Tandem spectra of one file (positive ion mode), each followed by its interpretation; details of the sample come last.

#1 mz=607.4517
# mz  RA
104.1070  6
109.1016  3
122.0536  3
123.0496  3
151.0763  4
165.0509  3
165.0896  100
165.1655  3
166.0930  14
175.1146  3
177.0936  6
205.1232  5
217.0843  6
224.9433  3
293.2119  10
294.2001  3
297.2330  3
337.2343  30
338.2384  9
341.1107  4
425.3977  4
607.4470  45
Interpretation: Composition C34H64NaO7+; not identified further. A better scan would help confirm this. Retention time: 454 s.

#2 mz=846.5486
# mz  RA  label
88.0380  6
89.0422  6
104.0559  4
104.1083  5
106.0519  15
155.0117  9
173.0213  4
184.0770  4
214.0400  4
217.1294  4
260.0542  13  C13H10NO5+
319.3019  5
341.2574  8
341.3058  100  C21H41O3+
342.3075  22
343.3118  4
354.3015  10  C21H40NO3+
421.2259  4
421.2762  28  C31H35N+•
422.2823  6
508.2970  16
509.3140  5
526.3206  11
527.3163  5
528.3371  4
530.3746  5
532.3364  4
548.2996  6  C26H47NO9P+
Interpretation: Ion C44H81NO12P+, likely [M+H]+ of C44H80NO12P; structure open. Likely class: Glycerophospholipids. Retention time: 422 s.

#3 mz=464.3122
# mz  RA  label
95.0873  4
97.1030  4
98.9855  7
109.1016  5  C8H13+
117.0746  4
123.1139  3
155.0085  6
292.2986  100  C20H38N+ (loss of C3H9O6P)
293.3043  25
310.3105  20  C20H40NO+ (loss of C3H7O5P)
311.3144  4
464.3054  5
Interpretation: A weak lead: LPE O-18:2, C23H46NO6P, [M+H]+. A better scan would help confirm this. Retention time: 411 s.

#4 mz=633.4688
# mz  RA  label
95.0846  3
123.1012  4
149.1373  4
163.1105  3
217.1971  4
231.2091  4
289.2015  3
319.1528  3
319.2216  20
337.1690  7
337.2335  100  C18H34NaO4+
338.2418  20
633.4670  18  C36H66NaO7+ precursor
Interpretation: Ion formula probably C36H66NaO7+. Retention time: 478 s.
Possible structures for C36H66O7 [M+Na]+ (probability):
  CCCCCC=CCC(O)C(O)CCCCCCCC(=O)OC(CCCCCCCC(=O)O)C(O)CC=CCCCCC (in silico), p=0.06
  CCCCCC=CCC(O)C(O)CCCCCCCC(=O)OC(CC=CCCCCC)C(O)CCCCCCCC(=O)O (in silico), p=0.03
  CCCCCCC(O)CC=CCCCCCCC(O)C(=O)OC(CCCCCCC=CCC(O)CCCCCC)C(=O)O (in silico), p=0.03
  none of these, p=0.88

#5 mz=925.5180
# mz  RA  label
155.0088  5
164.0424  4
184.0708  11
263.2366  4  C18H31O+
291.0220  4
306.2783  3
337.2734  100  C21H37O3+
338.2180  7
338.2761  30
339.2830  5
363.2896  4  C23H39O3+
403.2851  15  C25H39O4+
404.2861  6
529.2618  4
546.3405  5
547.3391  5  C28H52O8P+
593.2386  3
599.4920  5
710.5179  3
864.9407  3
922.0172  5
923.0129  3
Interpretation: Tentatively CCCCCC=CCC=CCCCCCCCC(=O)OCC(O)COP(=O)(O)OCC(O)COP(=O)(O)OCC(O)COC(=O)CCCCCCCC=CCC=CCCCCC or a related isomer (C45H82O15P2, [M+H]+). A better scan would help confirm this. Retention time: 481 s.
Possible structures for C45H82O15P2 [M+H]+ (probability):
  CCCCCC=CCC=CCCCCCCCC(=O)OCC(O)COP(=O)(O)OCC(O)COP(=O)(O)OCC(O)COC(=O)CCCCCCCC=CCC=CCCCCC, p=0.19
  DLCL 36:4, CCCCCC=CC=CCCCCCCCCC(=O)OCC(O)COP(=O)(O)OCC(O)COP(=O)(O)OCC(O)COC(=O)CCCCCCCCC=CC=CCCCCC, p=0.05
  CCC=CC=CC=CCCCCCCCCCC(=O)OCC(O)COP(=O)(O)OCC(O)COP(=O)(O)OCC(O)COC(=O)CCCCCCCCCC=CCCCCCC, p=0.04
  CCC=CCC=CCC=CCCCCCCCC(=O)OCC(O)COP(=O)(O)OCC(O)COP(=O)(O)OCC(O)COC(=O)CCCCCCCCCC=CCCCCCC, p=0.03
  CCC=CCC=CCC=CCCCCCCCC(=O)OCC(O)COP(=O)(O)OCC(O)COP(=O)(O)OCC(O)COC(=O)CCCCCCCC=CCCCCCCCC, p=0.03
  none of these, p=0.66

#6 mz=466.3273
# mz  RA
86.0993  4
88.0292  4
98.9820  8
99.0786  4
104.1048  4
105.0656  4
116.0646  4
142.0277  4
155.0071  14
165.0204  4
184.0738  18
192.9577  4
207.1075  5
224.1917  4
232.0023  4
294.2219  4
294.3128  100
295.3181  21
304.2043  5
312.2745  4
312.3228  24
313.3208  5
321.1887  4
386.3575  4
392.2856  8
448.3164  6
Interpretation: Composition C23H49NO6P+; not identified further. A better scan would help confirm this. Retention time: 441 s.

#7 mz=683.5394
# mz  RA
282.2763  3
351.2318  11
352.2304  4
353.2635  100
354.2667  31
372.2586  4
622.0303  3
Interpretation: Ion formula probably C38H76NaO8+. A better scan would help confirm this. Retention time: 483 s.

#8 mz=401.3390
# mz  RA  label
93.0700  4  C7H9+
109.0672  12
111.1201  3
133.0796  3
133.9716  3
135.0973  4
136.1217  3
137.0218  4
137.0592  100  C8H9O2+
138.0607  3
140.0749  3
149.0958  4  C10H13O+
151.0740  5
153.0824  5
161.1281  3
163.0766  7
166.0552  4
171.1096  3
175.1438  5
177.0895  39
191.1032  8
201.1650  4
215.1770  4
231.2099  4
243.2152  3
Interpretation: Ion formula probably C27H45O2+. A better scan would help confirm this. Retention time: 427 s.
Possible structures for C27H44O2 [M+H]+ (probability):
  CC(C)=CCCC(C)CCCC(C)CCCC1(C)CCc2cc(O)cc(C)c2O1, p=0.08
  CC(=CCCC(C)CCCC1(C)CCc2cc(O)cc(C)c2O1)CCCC(C)C, p=0.03
  none of these, p=0.89

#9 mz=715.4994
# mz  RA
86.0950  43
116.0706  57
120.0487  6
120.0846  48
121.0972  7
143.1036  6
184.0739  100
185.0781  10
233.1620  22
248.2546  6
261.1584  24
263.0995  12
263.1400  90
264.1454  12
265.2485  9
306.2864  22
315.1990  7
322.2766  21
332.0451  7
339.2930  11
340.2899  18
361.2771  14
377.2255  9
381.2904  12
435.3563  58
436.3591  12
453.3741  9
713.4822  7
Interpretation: Low-mass fragments fit 121.0972 C4H13N2O2+, 116.0706 C5H10NO2+. Retention time: 496 s.

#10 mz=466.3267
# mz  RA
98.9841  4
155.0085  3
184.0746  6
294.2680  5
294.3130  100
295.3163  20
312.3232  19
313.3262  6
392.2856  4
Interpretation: Composition C23H49NO6P+; not identified further. A better scan would help confirm this. Retention time: 443 s.

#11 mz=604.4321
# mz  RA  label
86.0942  4
104.1062  14  C5H14NO+
106.1174  4
133.0891  5
149.1325  4  C11H17+
163.0208  4
184.0483  13
184.0747  100  C12H10NO+
185.0739  9
189.1664  5
201.0755  4
233.1464  4
241.1267  4
283.1893  4
357.2707  4
405.1565  5
586.3952  5
604.4317  17  C32H63NO7P+ precursor
Interpretation: A weak lead: LPC 24:2, C32H62NO7P, [M+H]+. Retention time: 514 s.

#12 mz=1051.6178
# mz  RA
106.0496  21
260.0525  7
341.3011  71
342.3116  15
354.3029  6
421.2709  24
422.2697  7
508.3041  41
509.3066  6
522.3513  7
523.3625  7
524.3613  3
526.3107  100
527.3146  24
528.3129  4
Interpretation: Composition C48H97N2O18P2+; not identified further. Much of the strong signal is not assigned to this ion. Retention time: 418 s.

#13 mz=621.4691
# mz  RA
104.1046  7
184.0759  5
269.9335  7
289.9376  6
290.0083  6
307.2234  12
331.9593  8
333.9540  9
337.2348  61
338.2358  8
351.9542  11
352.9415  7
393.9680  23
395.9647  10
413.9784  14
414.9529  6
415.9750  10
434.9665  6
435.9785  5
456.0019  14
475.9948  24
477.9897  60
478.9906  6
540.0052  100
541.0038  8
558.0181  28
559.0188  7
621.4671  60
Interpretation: Ion formula probably C35H66NaO7+. A better scan would help confirm this. Much of the strong signal is not assigned to this ion. Retention time: 504 s.

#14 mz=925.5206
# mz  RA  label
146.9689  5
153.1232  4
221.1422  4
268.0012  4
293.2032  4
309.0088  5
311.2580  12  C19H35O3+
335.2452  4
337.2743  100  C21H37O3+
338.2845  18
383.0443  4
449.3497  4
599.5040  6  C39H67O4+
Interpretation: Tentatively CCCCCC=CCC=CCCCCCCCC(=O)OCC(O)COP(=O)(O)OCC(O)COP(=O)(O)OCC(O)COC(=O)CCCCCCCC=CCC=CCCCCC or a related isomer (C45H82O15P2, [M+H]+). A better scan would help confirm this. Retention time: 502 s.
Possible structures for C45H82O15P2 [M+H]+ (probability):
  CCCCCC=CCC=CCCCCCCCC(=O)OCC(O)COP(=O)(O)OCC(O)COP(=O)(O)OCC(O)COC(=O)CCCCCCCC=CCC=CCCCCC, p=0.53
  DLCL 36:4, CCCCCC=CC=CCCCCCCCCC(=O)OCC(O)COP(=O)(O)OCC(O)COP(=O)(O)OCC(O)COC(=O)CCCCCCCCC=CC=CCCCCC, p=0.06
  none of these, p=0.41

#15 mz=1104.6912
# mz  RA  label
184.0719  3
341.3051  20  C21H41O3+
342.3188  4
464.3128  18
465.3120  5
482.3244  100
483.3268  32
484.3316  5
Interpretation: A weak lead: LPC 20:4, C28H50NO7P, [2M+NH4]+. Another ion of the same compound would help confirm this. Retention time: 432 s.

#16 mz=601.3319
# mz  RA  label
98.9845  7  H4O4P+
109.1034  3
111.1181  3
123.1185  3
155.0100  15  C3H8O5P+
173.0169  4
261.0320  8
267.2615  5
317.0560  4
335.0758  3
341.3032  100  C21H41O3+
342.3051  20
Interpretation: Likely the lipid LPI 18:0 (C27H53O12P, [M+H]+). Retention time: 407 s.

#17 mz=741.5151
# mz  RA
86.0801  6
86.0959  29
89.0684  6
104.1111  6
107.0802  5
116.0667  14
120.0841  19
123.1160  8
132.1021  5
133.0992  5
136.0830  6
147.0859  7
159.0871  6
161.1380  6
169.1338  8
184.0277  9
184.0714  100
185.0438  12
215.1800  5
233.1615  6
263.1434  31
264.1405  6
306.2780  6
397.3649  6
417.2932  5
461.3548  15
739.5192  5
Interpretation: Ion formula probably C40H74N2O8P+. Retention time: 504 s.

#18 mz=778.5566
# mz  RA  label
184.0717  10
216.0605  7
310.3111  12  C20H40NO+
341.3036  100  C21H41O3+
342.3069  22
344.3103  4
421.2693  13  C21H42O6P+
422.2720  6
464.3125  23  C23H47NO6P+
465.3201  5
482.3255  34  C23H49NO7P+
483.3252  13
Interpretation: Ion C41H81NO10P+, likely [M+H]+ of C41H80NO10P; structure open. Likely class: Glycerophospholipids. Retention time: 435 s.

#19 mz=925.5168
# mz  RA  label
135.0952  3
155.0013  5  C3H9O3P2+
277.1635  3
297.2387  4
307.2328  6
308.0907  4
311.2610  13
337.1457  4
337.2237  6
337.2736  100  C21H37O3+
338.2746  15
339.2686  4  C24H35O+
340.2927  5
363.2875  6  C23H39O3+
365.2354  4  C18H39O3P2+
379.2815  4
475.2820  9
551.2646  5
597.1777  4
599.4962  6
600.4191  4
Interpretation: Likely CCCCCC=CCC=CCCCCCCCC(=O)OCC(O)COP(=O)(O)OCC(O)COP(=O)(O)OCC(O)COC(=O)CCCCCCCC=CCC=CCCCCC or a close isomer (C45H82O15P2, [M+H]+). Likely class: Glycerophospholipids. Retention time: 489 s.
Possible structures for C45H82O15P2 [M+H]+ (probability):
  CCCCCC=CCC=CCCCCCCCC(=O)OCC(O)COP(=O)(O)OCC(O)COP(=O)(O)OCC(O)COC(=O)CCCCCCCC=CCC=CCCCCC, p=0.44
  DLCL 36:4, CCCCCC=CC=CCCCCCCCCC(=O)OCC(O)COP(=O)(O)OCC(O)COP(=O)(O)OCC(O)COC(=O)CCCCCCCCC=CC=CCCCCC, p=0.07
  CCCCCC=CCC=CCC=CCCCCCCC(=O)OCC(O)COP(=O)(O)OCC(O)COP(=O)(O)OCC(O)COC(=O)CCCCCCCC=CCCCCCC, p=0.04
  CCC=CCC=CCC=CCCCCCCCCCC(=O)OCC(O)COP(=O)(O)OCC(O)COP(=O)(O)OCC(O)COC(=O)CCCCCCCC=CCCCCCC, p=0.03
  none of these, p=0.42

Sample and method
Organism or sample type: Mus musculus
Acquired on: maXis
Material: colon
Method: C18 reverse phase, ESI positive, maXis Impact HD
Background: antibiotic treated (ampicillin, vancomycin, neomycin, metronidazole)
Extract: methanol-water (7:3)
Health: healthy
Treatment: gavage of Glycocholic acid
Data set: Antibiotic Mice All Tissue
Repository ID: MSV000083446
